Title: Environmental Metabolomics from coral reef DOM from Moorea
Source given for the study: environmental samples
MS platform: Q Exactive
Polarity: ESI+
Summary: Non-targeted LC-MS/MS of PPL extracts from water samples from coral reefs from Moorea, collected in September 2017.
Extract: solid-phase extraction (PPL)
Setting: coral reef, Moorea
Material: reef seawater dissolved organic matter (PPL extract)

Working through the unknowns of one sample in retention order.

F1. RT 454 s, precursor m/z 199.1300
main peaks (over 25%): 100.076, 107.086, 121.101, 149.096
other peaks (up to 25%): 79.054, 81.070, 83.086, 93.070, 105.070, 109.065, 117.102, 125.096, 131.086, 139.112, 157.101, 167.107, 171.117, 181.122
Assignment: Small ions: 125.096 C8H13O+.

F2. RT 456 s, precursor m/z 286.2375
main peaks (over 25%): 286.238 [C16H32NO3+ (precursor)]
other peaks (up to 25%): 82.065 [C5H8N+], 87.068, 88.076 [C4H10NO+], 112.076 [C6H10NO+], 126.091 [C7H12NO+], 143.094, 158.081 [C7H12NO3+], 182.050, 185.178, 194.050, 199.193, 200.201 [C12H26NO+ (loss of C4H6O2)], 228.196 [C13H26NO2+ (loss of C3H6O)], 240.196 [C14H26NO2+ (loss of C2H6O)], 250.112, 268.205, 271.214
Assignment: Ion formula probably C16H32NO3+. This scan alone may not settle the call. Estimated probability 0.71.

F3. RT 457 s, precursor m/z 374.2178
main peaks (over 25%): 111.044 [C6H7O2+], 128.107 [C7H14NO+], 156.102 [C8H14NO2+], 201.112 [C10H17O4+]
other peaks (up to 25%): 83.049 [C5H7O+], 97.065 [C6H9O+], 115.076 [C6H11O2+], 129.055 [C6H9O3+], 143.070 [C7H11O3+], 161.081 [C7H13O4+], 169.086 [C9H13O3+], 214.144 [C11H20NO3+], 247.097, 265.107, 279.123, 297.133, 307.117, 325.128
Assignment: Ion formula probably C18H32NO7+. Estimated probability 0.84.

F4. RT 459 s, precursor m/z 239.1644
main peaks (over 25%): 105.034 [C7H5O+], 163.076
other peaks (up to 25%): 95.086 [C7H11+], 105.070, 117.055 [C5H9O3+], 119.086 [C9H11+], 123.081 [C8H11O+], 133.101 [C10H13+], 137.096 [C9H13O+], 147.081, 149.060, 161.096 [C11H13O+ (loss of C3H10O2)], 179.107 [C11H15O2+ (loss of C3H8O)], 189.091, 193.159 [C13H21O+ (loss of CH2O2)], 207.102, 221.154 [C14H21O2+ (loss of H2O)], 239.164 [C14H23O3+ (precursor)]
Assignment: C14H23O3+; most likely C14H22O3 as [M+H]+. No structure assigned. Estimated probability 0.88.

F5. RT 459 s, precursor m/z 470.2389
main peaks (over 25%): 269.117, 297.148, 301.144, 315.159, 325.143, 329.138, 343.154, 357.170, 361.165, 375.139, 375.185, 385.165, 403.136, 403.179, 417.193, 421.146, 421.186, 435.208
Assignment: Composition C23H36NO9+; not identified further.

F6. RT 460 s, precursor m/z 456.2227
main peaks (over 25%): 117.055 [C5H9O3+], 361.165 [C20H25O6+ (loss of C2H9NO3)], 389.160 [C21H25O7+ (loss of CH9NO2)], 407.172 [C21H27O8+ (loss of CH7NO)]
other peaks (up to 25%): 89.060 [C4H9O2+], 129.091 [C7H13O2+], 161.081 [C7H13O4+], 241.123 [C16H17O2+], 283.133, 287.128, 301.143, 311.128 [C19H19O4+], 315.158, 329.138 [C19H21O5+], 343.154 [C20H23O5+], 347.150 [C19H23O6+], 379.177, 421.185 [C22H29O8+ (loss of H2O + NH3)]
Assignment: C22H34NO9+; most likely C22H30O9 as [M+NH4]+. No structure assigned. This scan alone may not settle the call. Estimated probability 0.88.

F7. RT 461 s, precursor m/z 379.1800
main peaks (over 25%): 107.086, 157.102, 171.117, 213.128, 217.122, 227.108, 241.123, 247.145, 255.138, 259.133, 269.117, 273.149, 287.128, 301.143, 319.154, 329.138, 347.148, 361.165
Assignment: Probably not a sample metabolite as such: calcium adduct ion, CaC16H34NO4Cl+. Estimated probability 0.55.

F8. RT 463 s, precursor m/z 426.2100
main peaks (over 25%): 229.123 [C15H17O2+], 243.138 [C16H19O2+], 271.133 [C17H19O3+], 285.148 [C18H21O3+], 289.144 [C17H21O4+], 299.128 [C18H19O4+], 303.160 [C18H23O4+], 313.143, 317.138 [C18H21O5+], 331.154 [C19H23O5+ (loss of H10NNaO3)], 345.170, 349.165 [C19H25O6+ (loss of H8NNaO2)], 359.149, 363.181, 373.163, 377.160, 391.174, 409.187
Assignment: Ion formula probably C19H33NNaO8+. Another ion of the same compound would help confirm this. Estimated probability 0.52.

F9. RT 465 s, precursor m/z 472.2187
main peaks (over 25%): 99.044 [C5H7O2+], 243.102 [C15H15O3+], 257.118 [C16H17O3+], 285.112, 289.107, 299.127, 317.138, 327.159 [C20H23O4+], 331.117, 331.155 [C19H23O5+], 345.134 [C19H21O6+], 363.144 [C19H23O7+], 377.159 [C20H25O7+ (loss of C2H9NO3)], 387.183, 391.133, 405.149, 423.161, 437.175
Assignment: C22H34NO10+; most likely C22H30O10 as [M+NH4]+. No structure assigned. Estimated probability 0.94.

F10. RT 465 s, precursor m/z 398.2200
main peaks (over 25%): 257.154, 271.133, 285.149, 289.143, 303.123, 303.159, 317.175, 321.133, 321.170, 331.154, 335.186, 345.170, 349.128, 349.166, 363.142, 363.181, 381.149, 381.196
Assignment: Unassigned.

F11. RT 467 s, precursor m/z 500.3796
main peaks (over 25%): 117.091 [C6H13O2+], 175.133 [C9H19O3+]
other peaks (up to 25%): 97.065, 99.081 [C6H11O+], 101.096, 115.076 [C6H11O2+], 192.138, 233.175 [C12H25O4+], 251.185, 291.217, 309.168, 433.189, 447.348, 448.350, 464.286, 483.355 [C24H51O9+ (loss of NH3)]
Assignment: Likely PPG (8), CC(O)COC(C)COC(C)COC(C)COC(C)COC(C)COC(C)COC(C)CO (C24H50O9, [M+NH4]+). Class: Organooxygen compounds. Estimated probability 0.75.
Ranked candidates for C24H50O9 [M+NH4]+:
PPG (8), CC(O)COC(C)COC(C)COC(C)COC(C)COC(C)COC(C)COC(C)CO, p=75%
OCCCOCCCOCCCOCCCOCCCOCCCOCCCOCCCO, p=5%
CC(O)COC(C)COC(C)COC(C)COCC(C)OCC(C)OCC(C)OCC(C)O, p=4%
not listed, p=16%

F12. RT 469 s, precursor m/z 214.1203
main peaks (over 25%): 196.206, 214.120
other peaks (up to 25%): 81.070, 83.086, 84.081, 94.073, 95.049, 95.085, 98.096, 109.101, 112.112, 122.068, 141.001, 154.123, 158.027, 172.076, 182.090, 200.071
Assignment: Composition C12H17NNaO+; not identified further. Another ion of the same compound would help confirm this.

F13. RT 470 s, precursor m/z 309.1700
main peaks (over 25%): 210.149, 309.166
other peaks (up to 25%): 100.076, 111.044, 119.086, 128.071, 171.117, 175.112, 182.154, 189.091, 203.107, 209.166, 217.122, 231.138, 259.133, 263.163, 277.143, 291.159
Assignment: Small ions: 171.117 C13H15+, 128.071 C6H10NO2+, 119.086 C9H11+, 111.044 C6H7O2+, 100.076 C5H10NO+.

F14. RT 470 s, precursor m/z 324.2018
main peaks (over 25%): 103.039 [C4H7O3+], 145.050 [C6H9O4+]
other peaks (up to 25%): 83.086, 89.060 [C4H9O2+], 101.096 [C6H13O+], 109.101, 133.086 [C6H13O3+], 145.122 [C8H17O2+], 189.149 [C10H21O3+], 229.123, 247.133, 257.119, 261.150, 275.128, 289.144, 292.119, 292.156, 307.149
Assignment: Ion formula probably C14H30NO7+. The call may need more than this one scan. Estimated probability 0.68.

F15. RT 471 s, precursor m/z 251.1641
main peaks (over 25%): 83.086 [C6H11+], 84.089, 111.081 [C7H11O+], 112.084, 115.076 [C6H11O2+], 149.096 [C10H13O+], 191.107 [C12H15O2+ (loss of C3H8O)], 251.164 [C15H23O3+ (precursor)]
other peaks (up to 25%): 93.070 [C7H9+], 121.065 [C8H9O+], 145.101 [C11H13+], 173.096 [C12H13O+ (loss of C3H10O2)], 177.092 [C11H13O2+ (loss of C4H10O)], 177.128 [C12H17O+ (loss of C3H6O2)], 191.143 [C13H19O+ (loss of C2H4O2)], 202.116, 219.103, 233.154 [C15H21O2+ (loss of H2O)]
Assignment: C15H23O3+; most likely C15H22O3 as [M+H]+. No structure assigned. Estimated probability 0.86.

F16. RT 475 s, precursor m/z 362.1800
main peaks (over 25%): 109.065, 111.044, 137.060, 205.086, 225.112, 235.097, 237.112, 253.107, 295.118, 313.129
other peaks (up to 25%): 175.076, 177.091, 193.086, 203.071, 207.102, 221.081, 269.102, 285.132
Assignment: Probably not a sample metabolite as such: calcium adduct ion, CaC16H34O4S+. Estimated probability 0.63.

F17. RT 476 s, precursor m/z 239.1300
main peaks (over 25%): 95.086 [C7H11+], 99.081 [C6H11O+], 105.034 [C7H5O+], 119.086 [C9H11+], 137.096 [C9H13O+], 155.107 [C9H15O2+ (loss of C4H4O2)], 163.076 [C10H11O2+ (loss of C3H8O2)], 177.128 [C12H17O+ (loss of CH2O3)], 179.107 [C11H15O2+ (loss of C2H4O2)], 193.159, 221.154, 239.128 [C13H19O4+ (precursor)]
other peaks (up to 25%): 97.065 [C6H9O+], 111.044 [C6H7O2+], 113.096 [C7H13O+], 123.081 [C8H11O+], 133.101 [C10H13+], 175.148
Assignment: Ion formula probably C13H19O4+. Estimated probability 0.74.

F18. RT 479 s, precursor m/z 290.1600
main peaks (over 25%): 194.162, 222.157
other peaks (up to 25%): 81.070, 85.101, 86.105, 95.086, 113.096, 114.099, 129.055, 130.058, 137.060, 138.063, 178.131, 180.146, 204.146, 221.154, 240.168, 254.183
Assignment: Composition C13H24NO6+; not identified further. This scan alone may not settle the call. Some main peaks are unassigned, so the spectrum may be mixed.

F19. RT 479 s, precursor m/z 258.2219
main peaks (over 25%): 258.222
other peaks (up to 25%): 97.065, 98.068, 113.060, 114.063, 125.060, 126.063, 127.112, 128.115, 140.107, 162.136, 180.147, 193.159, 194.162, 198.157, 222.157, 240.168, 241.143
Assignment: No confident match or formula.

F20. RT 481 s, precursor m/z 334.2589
main peaks (over 25%): 174.953, 221.154 [C14H21O2+], 253.180 [C15H25O3+ (loss of C2H11NO2)]
other peaks (up to 25%): 81.070 [C6H9+], 85.101 [C6H13+], 95.085 [C7H11+], 113.096 [C7H13O+], 119.086 [C9H11+], 123.081 [C8H11O+], 129.055 [C6H9O3+], 141.091 [C8H13O2+], 193.159, 239.164 [C14H23O3+ (loss of C3H13NO2)], 271.191 [C15H27O4+ (loss of C2H9NO)], 285.133, 289.201 [C15H29O5+ (loss of C2H7N)], 302.140, 317.175
Assignment: C17H36NO5+; most likely C17H32O5 as [M+NH4]+. No structure assigned. Estimated probability 0.90.

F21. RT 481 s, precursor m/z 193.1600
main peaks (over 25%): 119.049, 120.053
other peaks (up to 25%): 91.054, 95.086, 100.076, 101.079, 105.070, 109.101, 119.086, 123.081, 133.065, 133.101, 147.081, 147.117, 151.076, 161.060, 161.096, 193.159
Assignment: Small ions: 133.101 C10H13+, 119.086 C9H11+.

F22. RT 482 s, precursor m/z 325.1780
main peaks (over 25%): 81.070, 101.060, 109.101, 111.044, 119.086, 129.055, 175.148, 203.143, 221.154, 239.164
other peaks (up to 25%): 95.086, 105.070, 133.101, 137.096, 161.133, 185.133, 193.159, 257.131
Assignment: Tentative formulas, best first: C14H30O6P+, score 0.44; C19H26NaO3+, score 0.14. Small ions: 161.133 C12H17+, 137.096 C9H13O+, 133.101 C10H13+, 129.055 C6H9O3+, 119.086 C9H11+, 111.044 C6H7O2+, 109.101 C8H13+, 105.070 C8H9+, 101.060 C5H9O2+, 95.086 C7H11+, 81.070 C6H9+.

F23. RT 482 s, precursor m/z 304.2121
main peaks (over 25%): 172.956, 195.138 [C12H19O2+], 237.149 [C14H21O3+ (loss of CH9NO2)], 251.165 [C15H23O3+ (loss of 2 H2O + NH3)]
other peaks (up to 25%): 95.049 [C6H7O+], 99.081 [C6H11O+], 121.065 [C8H9O+], 135.081 [C9H11O+], 139.075 [C8H11O2+], 163.076 [C10H11O2+], 167.071 [C9H11O3+], 177.128 [C12H17O+], 191.143 [C13H19O+], 195.102, 219.138 [C14H19O2+ (loss of CH11NO3)], 237.114, 255.123, 255.159 [C14H23O4+ (loss of CH7NO)]
Assignment: C15H30NO5+; most likely C15H26O5 as [M+NH4]+. No structure assigned. Estimated probability 0.88.

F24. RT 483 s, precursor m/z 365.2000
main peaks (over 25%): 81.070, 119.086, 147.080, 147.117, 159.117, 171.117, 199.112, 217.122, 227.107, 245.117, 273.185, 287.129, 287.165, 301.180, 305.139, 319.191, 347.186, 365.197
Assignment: Probably not a sample metabolite as such: calcium adduct ion, CaC16H36NO3Cl+. Estimated probability 0.62.

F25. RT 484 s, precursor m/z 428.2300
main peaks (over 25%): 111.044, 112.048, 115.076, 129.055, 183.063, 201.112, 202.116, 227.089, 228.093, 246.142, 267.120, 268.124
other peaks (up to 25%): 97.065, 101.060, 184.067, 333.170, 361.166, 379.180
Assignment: Small ions: 129.055 C6H9O3+, 115.076 C6H11O2+, 111.044 C6H7O2+, 101.060 C5H9O2+, 97.065 C6H9O+.
